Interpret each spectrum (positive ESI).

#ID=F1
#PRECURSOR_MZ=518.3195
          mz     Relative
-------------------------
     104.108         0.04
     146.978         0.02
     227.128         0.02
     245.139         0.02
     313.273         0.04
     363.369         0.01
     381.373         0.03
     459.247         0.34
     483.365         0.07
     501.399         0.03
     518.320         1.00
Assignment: Probably LPC 16:0, C24H50NO7P, as [M+Na]+. RT = 2.4 min.
Assigned peaks: m/z 518.320 precursor | m/z 459.247 C21H41NaO7P+ (C3H9N lost) | m/z 313.273 C19H37O3+ | m/z 227.128 C12H19O4+ | m/z 104.108 C5H14NO+

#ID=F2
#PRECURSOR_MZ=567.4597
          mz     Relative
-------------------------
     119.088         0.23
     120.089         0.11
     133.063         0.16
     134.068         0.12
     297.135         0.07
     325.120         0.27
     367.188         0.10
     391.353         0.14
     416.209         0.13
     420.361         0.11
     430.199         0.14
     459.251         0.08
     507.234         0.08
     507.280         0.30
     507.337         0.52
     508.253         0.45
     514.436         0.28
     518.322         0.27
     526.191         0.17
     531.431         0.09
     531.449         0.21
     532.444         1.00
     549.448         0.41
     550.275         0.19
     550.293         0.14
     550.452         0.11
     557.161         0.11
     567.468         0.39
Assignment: Neutral losses: H2O to 549.448. RT = 1.6 min

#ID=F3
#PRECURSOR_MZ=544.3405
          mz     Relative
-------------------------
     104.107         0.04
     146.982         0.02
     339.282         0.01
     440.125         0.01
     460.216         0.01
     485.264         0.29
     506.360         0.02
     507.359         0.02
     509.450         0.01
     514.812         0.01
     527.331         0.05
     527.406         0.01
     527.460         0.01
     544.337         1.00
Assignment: Small ions: 104.107 C5H14NO+. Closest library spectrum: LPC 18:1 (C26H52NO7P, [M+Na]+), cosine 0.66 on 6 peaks; too weak to name it. RT = 2.4 min

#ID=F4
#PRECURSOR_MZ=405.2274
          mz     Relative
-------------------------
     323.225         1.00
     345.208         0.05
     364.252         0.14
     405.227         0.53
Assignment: Ranked ion formulas (unconfirmed): C24H29N4O2+, score 0.17. RT = 3.1 min

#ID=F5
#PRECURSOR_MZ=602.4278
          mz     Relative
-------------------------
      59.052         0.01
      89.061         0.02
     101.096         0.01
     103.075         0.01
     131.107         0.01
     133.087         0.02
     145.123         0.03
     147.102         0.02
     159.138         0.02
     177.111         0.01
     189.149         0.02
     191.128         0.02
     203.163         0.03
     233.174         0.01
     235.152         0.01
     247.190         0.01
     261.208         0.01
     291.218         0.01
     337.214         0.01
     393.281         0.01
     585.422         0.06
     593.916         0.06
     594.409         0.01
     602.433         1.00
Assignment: Small ions: 133.087 C6H13O3+, 131.107 C7H15O2+. RT = 0.5 min

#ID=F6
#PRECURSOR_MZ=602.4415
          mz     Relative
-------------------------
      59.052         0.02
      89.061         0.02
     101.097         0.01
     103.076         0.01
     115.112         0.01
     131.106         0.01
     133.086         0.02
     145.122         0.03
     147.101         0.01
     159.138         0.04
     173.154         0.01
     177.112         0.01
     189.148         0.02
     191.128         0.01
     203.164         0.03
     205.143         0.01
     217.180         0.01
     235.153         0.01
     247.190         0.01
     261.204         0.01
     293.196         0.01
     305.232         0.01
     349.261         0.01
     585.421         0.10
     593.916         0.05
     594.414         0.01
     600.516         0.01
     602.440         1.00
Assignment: Small ions: 173.154 C10H21O2+, 103.076 C5H11O2+, 101.097 C6H13O+, 89.061 C4H9O2+. RT = 0.7 min

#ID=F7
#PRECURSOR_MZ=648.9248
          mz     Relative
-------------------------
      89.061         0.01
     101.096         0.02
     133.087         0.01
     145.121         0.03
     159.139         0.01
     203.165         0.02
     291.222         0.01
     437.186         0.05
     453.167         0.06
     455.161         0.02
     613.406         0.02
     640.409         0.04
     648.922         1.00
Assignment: Small ions: 159.139 C9H19O2+, 89.061 C4H9O2+. RT = 0.6 min

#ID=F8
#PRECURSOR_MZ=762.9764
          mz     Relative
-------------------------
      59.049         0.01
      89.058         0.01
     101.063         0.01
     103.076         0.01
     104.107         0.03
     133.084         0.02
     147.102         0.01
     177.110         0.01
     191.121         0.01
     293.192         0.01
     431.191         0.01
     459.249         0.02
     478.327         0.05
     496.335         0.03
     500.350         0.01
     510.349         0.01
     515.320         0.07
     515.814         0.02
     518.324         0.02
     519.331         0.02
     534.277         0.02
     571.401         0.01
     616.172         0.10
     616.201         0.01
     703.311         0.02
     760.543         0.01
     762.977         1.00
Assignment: Small ions: 104.107 C5H14NO+, 59.049 C3H7O+. RT = 1.7 min

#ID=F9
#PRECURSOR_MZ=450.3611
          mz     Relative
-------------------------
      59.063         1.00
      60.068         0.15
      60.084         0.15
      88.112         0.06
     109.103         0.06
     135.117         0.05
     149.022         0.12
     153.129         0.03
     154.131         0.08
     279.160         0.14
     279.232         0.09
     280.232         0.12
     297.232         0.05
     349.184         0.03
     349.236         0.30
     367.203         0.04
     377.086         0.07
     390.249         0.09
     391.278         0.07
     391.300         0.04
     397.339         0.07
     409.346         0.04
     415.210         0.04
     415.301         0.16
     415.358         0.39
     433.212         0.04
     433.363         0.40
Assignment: Small ions: 135.117 C10H15+, 88.112 C5H14N+. RT = 3.5 min

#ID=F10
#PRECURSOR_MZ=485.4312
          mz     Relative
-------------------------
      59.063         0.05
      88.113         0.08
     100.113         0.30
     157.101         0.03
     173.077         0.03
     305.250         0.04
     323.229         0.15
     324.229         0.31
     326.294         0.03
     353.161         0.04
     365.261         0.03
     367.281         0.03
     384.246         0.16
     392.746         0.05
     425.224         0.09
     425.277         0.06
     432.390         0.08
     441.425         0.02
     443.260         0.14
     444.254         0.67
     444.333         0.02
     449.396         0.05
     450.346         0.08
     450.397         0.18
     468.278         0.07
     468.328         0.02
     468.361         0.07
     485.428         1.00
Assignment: Neutral losses: H2O + NH3 to 450.397. Small ions: 88.113 C5H14N+. RT = 3.3 min

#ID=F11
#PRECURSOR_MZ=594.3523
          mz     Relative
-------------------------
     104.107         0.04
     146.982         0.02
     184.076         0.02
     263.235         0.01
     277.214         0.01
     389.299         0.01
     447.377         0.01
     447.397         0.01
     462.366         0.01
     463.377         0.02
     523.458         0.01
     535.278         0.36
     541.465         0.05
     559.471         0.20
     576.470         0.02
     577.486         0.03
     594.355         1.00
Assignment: Probably LPC 22:4, C30H54NO7P, as [M+Na]+. RT = 1.9 min.
Assigned peaks: m/z 594.355 precursor | m/z 535.278 C27H45NaO7P+ (C3H9N lost) | m/z 184.076 C12H10NO+ | m/z 146.982 C2H5NaO4P+ | m/z 104.107 C5H14NO+

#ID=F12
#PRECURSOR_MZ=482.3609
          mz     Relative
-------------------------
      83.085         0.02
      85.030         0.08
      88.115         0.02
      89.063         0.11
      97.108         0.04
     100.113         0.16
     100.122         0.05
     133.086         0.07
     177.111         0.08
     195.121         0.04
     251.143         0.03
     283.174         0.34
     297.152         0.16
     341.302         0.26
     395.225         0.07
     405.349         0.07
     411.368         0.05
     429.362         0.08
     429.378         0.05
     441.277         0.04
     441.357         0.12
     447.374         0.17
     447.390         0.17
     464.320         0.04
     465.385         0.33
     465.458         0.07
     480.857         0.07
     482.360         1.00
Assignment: Small ions: 100.113 C6H14N+, 83.085 C6H11+. RT = 2.9 min

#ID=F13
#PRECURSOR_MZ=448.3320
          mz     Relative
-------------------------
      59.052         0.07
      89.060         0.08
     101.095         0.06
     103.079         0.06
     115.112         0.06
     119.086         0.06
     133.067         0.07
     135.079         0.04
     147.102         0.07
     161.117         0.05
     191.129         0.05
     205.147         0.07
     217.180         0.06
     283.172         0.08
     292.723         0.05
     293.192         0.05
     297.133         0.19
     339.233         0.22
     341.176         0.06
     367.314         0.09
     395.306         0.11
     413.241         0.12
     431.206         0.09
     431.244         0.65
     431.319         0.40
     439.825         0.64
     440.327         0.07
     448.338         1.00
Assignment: Small ions: 147.102 C7H15O3+, 119.086 C9H11+, 115.112 C7H15O+, 89.060 C4H9O2+. RT = 0.8 min

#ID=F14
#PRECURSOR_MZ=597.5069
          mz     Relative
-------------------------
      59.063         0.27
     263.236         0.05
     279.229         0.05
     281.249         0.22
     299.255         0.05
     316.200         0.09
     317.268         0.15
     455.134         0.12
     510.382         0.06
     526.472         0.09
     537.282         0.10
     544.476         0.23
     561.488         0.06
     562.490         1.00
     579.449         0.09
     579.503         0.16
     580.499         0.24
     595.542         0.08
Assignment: Ion formula probably C36H69O6+. This ion alone may not settle the call. RT = 2.9 min

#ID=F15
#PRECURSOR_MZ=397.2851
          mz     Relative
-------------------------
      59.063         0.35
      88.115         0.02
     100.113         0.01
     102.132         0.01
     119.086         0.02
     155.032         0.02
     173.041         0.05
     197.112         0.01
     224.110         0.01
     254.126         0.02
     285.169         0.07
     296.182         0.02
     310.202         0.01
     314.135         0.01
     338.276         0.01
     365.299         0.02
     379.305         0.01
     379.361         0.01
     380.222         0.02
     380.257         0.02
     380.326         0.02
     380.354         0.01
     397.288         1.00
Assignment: Ion formula probably C25H37N2O2+. This ion alone may not settle the call. RT = 3.3 min

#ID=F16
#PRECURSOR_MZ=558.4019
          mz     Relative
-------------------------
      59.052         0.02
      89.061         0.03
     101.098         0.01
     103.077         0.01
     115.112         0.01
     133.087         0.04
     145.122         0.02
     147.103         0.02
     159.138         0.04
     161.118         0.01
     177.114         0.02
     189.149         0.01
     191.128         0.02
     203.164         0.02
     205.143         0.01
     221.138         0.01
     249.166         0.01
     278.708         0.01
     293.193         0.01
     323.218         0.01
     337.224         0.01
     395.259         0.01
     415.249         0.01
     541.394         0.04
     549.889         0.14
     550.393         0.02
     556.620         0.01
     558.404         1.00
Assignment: Small ions: 161.118 C8H17O3+, 147.103 C7H15O3+, 133.087 C6H13O3+, 115.112 C7H15O+. RT = 0.8 min

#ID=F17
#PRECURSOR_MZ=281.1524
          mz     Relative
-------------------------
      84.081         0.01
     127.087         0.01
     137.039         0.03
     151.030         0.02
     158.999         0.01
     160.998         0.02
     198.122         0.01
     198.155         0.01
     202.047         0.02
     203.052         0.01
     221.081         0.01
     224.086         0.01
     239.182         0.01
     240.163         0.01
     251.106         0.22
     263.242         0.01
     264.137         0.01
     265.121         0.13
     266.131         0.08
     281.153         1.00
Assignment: Ranked ion formulas (unconfirmed): C19H21O2+, score 0.84; C14H22ClN4+, score 0.12. If right, neutral C19H20O2, [M+H]+. Assuming C19H21O2+: assigned ions: 265.121 C18H17O2+, 251.106 C17H15O2+. RT = 3.3 min

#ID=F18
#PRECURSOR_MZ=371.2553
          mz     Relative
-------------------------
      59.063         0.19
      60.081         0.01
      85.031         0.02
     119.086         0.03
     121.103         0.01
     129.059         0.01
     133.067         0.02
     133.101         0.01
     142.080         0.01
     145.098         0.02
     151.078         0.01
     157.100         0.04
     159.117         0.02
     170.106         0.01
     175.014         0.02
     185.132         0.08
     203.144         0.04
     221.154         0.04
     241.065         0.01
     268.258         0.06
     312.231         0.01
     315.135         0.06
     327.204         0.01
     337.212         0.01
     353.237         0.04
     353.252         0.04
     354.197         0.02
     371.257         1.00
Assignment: Ion formula probably C24H35O3+. This spectrum alone may not be enough to confirm it. RT = 1.0 min

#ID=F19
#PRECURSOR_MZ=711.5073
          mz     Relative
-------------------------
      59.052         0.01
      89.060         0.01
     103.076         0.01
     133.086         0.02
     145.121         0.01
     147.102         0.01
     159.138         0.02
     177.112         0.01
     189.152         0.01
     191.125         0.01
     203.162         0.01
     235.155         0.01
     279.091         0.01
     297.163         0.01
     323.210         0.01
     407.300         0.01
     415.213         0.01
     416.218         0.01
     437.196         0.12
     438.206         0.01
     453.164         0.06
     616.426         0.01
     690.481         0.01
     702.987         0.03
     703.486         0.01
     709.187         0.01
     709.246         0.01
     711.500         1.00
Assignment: Small ions: 147.102 C7H15O3+, 103.076 C5H11O2+, 89.060 C4H9O2+. RT = 0.7 min

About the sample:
Species: Homo sapiens
Material: postmortem serum
Method: positive mode
Clinical group: Sudden Infant Death Syndrome
Project: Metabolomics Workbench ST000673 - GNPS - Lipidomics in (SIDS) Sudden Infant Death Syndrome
